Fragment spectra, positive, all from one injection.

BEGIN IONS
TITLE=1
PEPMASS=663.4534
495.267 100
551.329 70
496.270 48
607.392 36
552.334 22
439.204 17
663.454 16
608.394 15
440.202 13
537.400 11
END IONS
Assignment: [M+H]+ of C42H63O4P, probably Tris(2,4-di-tert-butylphenyl)phosphate, CC(C)(C)c1ccc(OP(=O)(Oc2ccc(C(C)(C)C)cc2C(C)(C)C)Oc2ccc(C(C)(C)C)cc2C(C)(C)C)c(C(C)(C)C)c1. Retention 12.9 min.
Candidates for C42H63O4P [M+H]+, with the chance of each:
- Tris(2,4-di-tert-butylphenyl)phosphate, CC(C)(C)c1ccc(OP(=O)(Oc2ccc(C(C)(C)C)cc2C(C)(C)C)Oc2ccc(C(C)(C)C)cc2C(C)(C)C)c(C(C)(C)C)c1 0.80
- other 0.20
Peaks:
- 439.204 C26H32O4P+
- 495.267 C30H40O4P+
- 551.329 C34H48O4P+
- 607.392 C38H56O4P+
- 663.454 precursor

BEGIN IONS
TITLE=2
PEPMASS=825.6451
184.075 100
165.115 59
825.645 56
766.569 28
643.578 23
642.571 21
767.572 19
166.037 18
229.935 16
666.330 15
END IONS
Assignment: Ion formula probably C45H91N2NaO7P+. Another ion of the same compound would help confirm this. Retention 13.3 min.
Peaks:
- 766.569 C42H82NNaO7P+
- 767.572 C41H81N2NaO7P+
- 825.645 precursor

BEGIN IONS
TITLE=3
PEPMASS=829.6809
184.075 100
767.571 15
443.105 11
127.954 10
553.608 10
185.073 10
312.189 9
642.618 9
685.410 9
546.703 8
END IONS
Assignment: Ion formula probably C47H94N2O7P+. Retention 13.3 min.
Peaks:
- 553.608 C36H77N2O+
- 642.618 C43H80NO2+

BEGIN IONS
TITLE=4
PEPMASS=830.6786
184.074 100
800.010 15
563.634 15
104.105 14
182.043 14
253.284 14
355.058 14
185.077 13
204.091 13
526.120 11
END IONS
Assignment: Ion formula probably C47H94N2O7P+. Retention 13.4 min.

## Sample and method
Organism listed for the study: Homo sapiens
Mass spectrometer: maXis
Preparation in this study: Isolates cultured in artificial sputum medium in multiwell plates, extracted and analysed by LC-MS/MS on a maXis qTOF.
Medium: artificial sputum medium
Material: culture
Study: CF Strains ASM Media
Repository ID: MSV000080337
